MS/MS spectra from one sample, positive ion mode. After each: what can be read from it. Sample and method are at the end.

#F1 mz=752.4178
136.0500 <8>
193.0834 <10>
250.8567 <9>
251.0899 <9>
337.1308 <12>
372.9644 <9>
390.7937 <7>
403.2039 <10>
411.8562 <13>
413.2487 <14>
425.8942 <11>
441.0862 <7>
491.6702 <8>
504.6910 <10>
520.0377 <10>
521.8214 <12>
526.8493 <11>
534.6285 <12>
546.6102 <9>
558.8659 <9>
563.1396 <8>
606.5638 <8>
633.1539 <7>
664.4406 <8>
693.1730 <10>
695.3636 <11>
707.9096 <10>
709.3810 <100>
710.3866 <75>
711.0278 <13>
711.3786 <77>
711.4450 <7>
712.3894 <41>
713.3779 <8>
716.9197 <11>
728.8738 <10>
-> Formula candidates: C39H62NO13+ (58% of fragment height). Retention 6.0 min.

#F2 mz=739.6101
80.9500 <9>
133.9827 <9>
179.0068 <14>
181.9459 <8>
195.0971 <6> <C9H16NaO3+>
223.0568 <10>
352.2478 <10>
381.0792 <7>
381.2349 <5>
381.2990 <100>
382.2963 <6>
391.2890 <9>
393.2164 <5>
410.2975 <4>
411.0105 <8>
430.3398 <6>
455.2557 <10>
507.4231 <9> <C28H59O7+>
511.3815 <11>
548.4037 <5>
591.5699 <6>
605.4805 <10>
666.5410 <4>
683.0460 <5>
697.1241 <8>
737.6400 <22>
-> Ion formula C42H84NaO8+; adduct and structure open. This scan alone may not settle the call. Confidence 0.92. Retention 5.6 min.

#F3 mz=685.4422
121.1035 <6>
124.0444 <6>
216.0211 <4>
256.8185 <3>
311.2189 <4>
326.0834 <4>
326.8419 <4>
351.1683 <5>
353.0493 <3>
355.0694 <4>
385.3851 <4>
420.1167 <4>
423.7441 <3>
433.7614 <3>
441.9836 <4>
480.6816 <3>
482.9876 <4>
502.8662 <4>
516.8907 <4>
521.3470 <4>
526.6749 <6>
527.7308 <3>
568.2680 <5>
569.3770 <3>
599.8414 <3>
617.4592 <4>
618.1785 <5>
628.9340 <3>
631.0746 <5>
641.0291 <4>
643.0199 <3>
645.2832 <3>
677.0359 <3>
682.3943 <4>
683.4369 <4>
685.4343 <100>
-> Tentative composition C42H63NaO4P+. Another ion of the same compound would help confirm this. Retention 6.3 min.

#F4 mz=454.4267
80.9477 <5>
107.9668 <5>
121.0985 <7>
122.0237 <4>
138.1277 <27> <C9H16N+>
166.1233 <30> <C10H16NO+>
184.1118 <5>
184.1336 <21> <C10H18NO2+>
184.8921 <6>
197.0828 <6>
205.1193 <6>
213.7950 <6>
214.1389 <7>
227.1679 <6>
258.8202 <6>
270.3179 <35>
271.3193 <8>
284.8149 <9>
300.7601 <4>
300.7999 <5>
315.1976 <5>
335.1881 <6>
371.1856 <6>
391.2910 <5>
398.7146 <4>
408.4186 <9> <C27H54NO+>
413.2242 <6>
413.2672 <9>
414.2707 <5>
426.1698 <5>
436.0993 <5>
436.4169 <100> <C28H54NO2+>
437.4228 <20>
437.8743 <5>
451.1785 <6>
454.4301 <35>
-> Tentatively 10-(octadecylamino)-10-oxodecanoic acid, CCCCCCCCCCCCCCCCCCNC(=O)CCCCCCCCC(=O)O or a related isomer (C28H55NO3, [M+H]+). Confidence 0.61. Retention 5.9 min.
Ranked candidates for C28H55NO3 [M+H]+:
10-(octadecylamino)-10-oxodecanoic acid, CCCCCCCCCCCCCCCCCCNC(=O)CCCCCCCCC(=O)O, p=0.61
something else, p=0.39

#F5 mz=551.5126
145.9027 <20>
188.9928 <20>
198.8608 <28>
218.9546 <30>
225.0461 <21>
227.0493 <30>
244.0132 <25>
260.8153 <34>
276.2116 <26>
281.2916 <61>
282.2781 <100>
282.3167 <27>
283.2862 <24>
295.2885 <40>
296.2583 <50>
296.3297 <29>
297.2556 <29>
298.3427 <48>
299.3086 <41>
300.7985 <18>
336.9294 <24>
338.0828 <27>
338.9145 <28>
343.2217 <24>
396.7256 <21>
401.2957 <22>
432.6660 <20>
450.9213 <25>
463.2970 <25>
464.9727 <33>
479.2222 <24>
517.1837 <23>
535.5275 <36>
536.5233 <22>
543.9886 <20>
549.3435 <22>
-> Formula candidates: C34H67N2O3+ (50% of fragment height). Retention 6.1 min.

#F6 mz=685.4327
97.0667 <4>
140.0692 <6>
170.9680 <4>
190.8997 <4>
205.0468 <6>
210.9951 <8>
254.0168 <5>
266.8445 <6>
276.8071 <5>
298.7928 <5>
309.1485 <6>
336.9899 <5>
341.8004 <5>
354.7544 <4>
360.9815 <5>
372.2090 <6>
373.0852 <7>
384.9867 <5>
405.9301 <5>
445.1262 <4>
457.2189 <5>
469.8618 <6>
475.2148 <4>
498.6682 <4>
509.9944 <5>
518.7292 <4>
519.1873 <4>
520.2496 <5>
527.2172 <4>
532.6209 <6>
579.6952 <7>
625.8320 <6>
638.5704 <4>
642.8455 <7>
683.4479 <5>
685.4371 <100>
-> Ion formula C42H63NaO4P+; adduct and structure open. Another ion of the same compound would help confirm this. Retention 6.3 min.

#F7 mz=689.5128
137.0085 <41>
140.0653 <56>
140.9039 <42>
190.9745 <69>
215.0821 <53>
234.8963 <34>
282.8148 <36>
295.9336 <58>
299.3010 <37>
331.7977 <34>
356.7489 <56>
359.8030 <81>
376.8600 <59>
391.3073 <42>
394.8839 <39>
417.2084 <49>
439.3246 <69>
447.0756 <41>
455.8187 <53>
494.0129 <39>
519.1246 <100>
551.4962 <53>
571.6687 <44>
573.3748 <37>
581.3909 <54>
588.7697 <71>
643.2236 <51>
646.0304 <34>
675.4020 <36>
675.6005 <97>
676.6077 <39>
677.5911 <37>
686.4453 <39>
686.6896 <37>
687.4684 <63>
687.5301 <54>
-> Tentative composition C36H74NaO10+. Another ion of the same compound would help confirm this. Much of the strong signal is not assigned to this ion. Retention 6.0 min.

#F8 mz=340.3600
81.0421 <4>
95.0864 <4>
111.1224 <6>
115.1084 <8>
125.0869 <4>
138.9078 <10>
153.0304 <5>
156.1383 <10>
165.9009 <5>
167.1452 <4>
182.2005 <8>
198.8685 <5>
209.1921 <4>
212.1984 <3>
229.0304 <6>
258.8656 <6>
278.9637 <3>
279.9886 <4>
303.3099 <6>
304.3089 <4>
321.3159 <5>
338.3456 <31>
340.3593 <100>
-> Tentative composition C22H46NO+. This scan alone may not settle the call. Retention 6.3 min.

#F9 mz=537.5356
80.9461 <2>
123.0382 <2>
153.1620 <1>
189.0923 <1>
190.9036 <2>
198.8635 <2>
218.1524 <2>
223.8824 <2>
253.2649 <2>
254.2445 <2>
272.2851 <1>
281.1292 <1>
281.2954 <40> <C18H37N2+>
282.1211 <2>
282.2802 <91> <C18H36NO+>
283.2842 <20>
284.2834 <3>
284.3357 <1>
293.2104 <2>
299.3068 <67> <C18H39N2O+>
300.3137 <16>
328.3461 <2>
342.1212 <1>
357.0627 <2>
363.7881 <2>
367.1838 <2>
431.8646 <1>
489.8026 <6>
491.2286 <1>
491.9985 <1>
497.2762 <1>
519.5206 <2>
534.2808 <2>
535.3262 <3>
535.4595 <2>
537.5357 <100> <C34H69N2O2+ (precursor)>
-> Tentatively N-[2-(hexadecanoylamino)ethyl]hexadecanamide, CCCCCCCCCCCCCCCC(=O)NCCNC(=O)CCCCCCCCCCCCCCC or a related isomer (C34H68N2O2, [M+H]+). Confidence 0.66. Retention 6.0 min.
Ranked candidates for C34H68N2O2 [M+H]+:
N-[2-(hexadecanoylamino)ethyl]hexadecanamide, CCCCCCCCCCCCCCCC(=O)NCCNC(=O)CCCCCCCCCCCCCCC, p=0.66
something else, p=0.34

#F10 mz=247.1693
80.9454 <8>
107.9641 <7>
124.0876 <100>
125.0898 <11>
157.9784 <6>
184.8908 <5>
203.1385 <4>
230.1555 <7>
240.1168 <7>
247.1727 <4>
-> Tentative composition C16H23O2+. This scan alone may not settle the call. Confidence 0.76. Retention 5.6 min.

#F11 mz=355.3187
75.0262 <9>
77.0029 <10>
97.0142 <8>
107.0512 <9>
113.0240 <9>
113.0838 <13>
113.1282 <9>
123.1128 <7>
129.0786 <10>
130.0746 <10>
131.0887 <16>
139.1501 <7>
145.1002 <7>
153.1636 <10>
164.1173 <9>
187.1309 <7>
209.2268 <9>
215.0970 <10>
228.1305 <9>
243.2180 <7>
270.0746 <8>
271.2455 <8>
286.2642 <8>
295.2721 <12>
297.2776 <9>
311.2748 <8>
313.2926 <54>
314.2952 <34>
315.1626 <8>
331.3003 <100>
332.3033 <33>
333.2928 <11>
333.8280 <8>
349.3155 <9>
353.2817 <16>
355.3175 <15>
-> Low-mass fragments fit 153.1636 C11H21+, 113.0240 C5H5O3+. Retention 5.5 min.

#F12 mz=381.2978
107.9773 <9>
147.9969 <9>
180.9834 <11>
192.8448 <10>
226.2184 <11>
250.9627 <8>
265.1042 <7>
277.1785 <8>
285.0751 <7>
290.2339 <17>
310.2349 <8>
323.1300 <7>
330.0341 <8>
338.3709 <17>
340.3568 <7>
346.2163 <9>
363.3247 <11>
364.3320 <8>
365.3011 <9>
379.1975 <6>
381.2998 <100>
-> Ion formula C21H42NaO4+; adduct and structure open. Another ion of the same compound would help confirm this. Retention 5.6 min.

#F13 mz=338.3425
81.0696 <6> <C6H9+>
83.0839 <3> <C6H11+>
97.1002 <5> <C7H13+>
109.1005 <3> <C8H13+>
111.0792 <3> <C7H11O+>
111.1147 <4> <C8H15+>
114.0921 <4> <C6H12NO+>
121.1016 <4> <C9H13+>
125.1293 <3>
126.1351 <3>
128.1101 <3>
135.1174 <9> <C10H15+>
137.1328 <4> <C10H17+>
139.1156 <3>
142.1222 <4> <C8H16NO+>
149.1318 <4> <C11H17+>
151.1481 <3> <C11H19+>
153.1293 <4>
163.1497 <2>
170.1560 <7>
179.1827 <4>
184.1707 <4> <C11H22NO+>
191.1851 <3>
210.1951 <3>
212.2037 <4>
251.2487 <2>
254.2470 <3> <C16H32NO+>
262.2628 <3>
265.2533 <3> <C18H33O+>
268.2639 <4> <C17H34NO+>
296.2877 <3>
303.3055 <23> <C22H39+>
304.3058 <4>
321.3163 <16> <C22H41O+>
322.3183 <6>
338.3422 <100> <C22H44NO+ (precursor)>
-> Tentatively the lipid FA 22:1 amide (C22H43NO, [M+H]+). Confidence 0.57. Retention 5.9 min.

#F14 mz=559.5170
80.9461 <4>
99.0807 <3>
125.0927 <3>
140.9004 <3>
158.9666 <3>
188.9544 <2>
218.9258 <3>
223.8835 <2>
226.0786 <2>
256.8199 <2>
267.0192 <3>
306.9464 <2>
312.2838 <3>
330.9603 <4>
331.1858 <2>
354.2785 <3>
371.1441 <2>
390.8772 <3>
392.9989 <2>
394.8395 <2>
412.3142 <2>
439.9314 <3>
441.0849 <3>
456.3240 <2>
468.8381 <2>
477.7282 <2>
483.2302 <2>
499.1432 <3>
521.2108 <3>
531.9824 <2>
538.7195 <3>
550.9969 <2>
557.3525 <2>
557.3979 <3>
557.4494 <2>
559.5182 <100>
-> Ion formula C34H68N2NaO2+; adduct and structure open. Another ion of the same compound would help confirm this. Retention 6.0 min.

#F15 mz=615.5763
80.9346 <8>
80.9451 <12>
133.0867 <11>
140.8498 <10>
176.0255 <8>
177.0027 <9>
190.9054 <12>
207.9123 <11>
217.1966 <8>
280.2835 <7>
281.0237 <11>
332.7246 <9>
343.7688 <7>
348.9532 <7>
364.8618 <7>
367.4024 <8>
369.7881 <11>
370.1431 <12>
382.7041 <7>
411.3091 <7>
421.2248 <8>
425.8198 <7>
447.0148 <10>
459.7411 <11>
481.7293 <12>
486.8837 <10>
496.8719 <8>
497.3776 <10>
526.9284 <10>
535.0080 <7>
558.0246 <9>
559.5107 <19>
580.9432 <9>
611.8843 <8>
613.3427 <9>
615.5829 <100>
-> Tentative composition C38H76N2NaO2+. Another ion of the same compound would help confirm this. Retention 6.2 min.

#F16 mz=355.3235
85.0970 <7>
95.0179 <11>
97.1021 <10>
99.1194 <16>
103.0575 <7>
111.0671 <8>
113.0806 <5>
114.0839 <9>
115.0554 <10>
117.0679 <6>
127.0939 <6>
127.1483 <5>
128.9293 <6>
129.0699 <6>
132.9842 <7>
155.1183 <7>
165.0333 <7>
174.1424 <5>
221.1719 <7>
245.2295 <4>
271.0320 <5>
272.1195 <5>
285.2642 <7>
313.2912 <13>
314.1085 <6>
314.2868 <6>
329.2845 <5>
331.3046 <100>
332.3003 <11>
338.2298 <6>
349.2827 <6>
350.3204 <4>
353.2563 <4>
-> Low-mass fragments fit 129.0699 C10H9+, 127.1483 C9H19+, 97.1021 C7H13+. Retention 5.9 min.

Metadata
Species: Homo sapiens
Instrument: maXis
Sample: run type: standard
Study: DrugMetabolism
MassIVE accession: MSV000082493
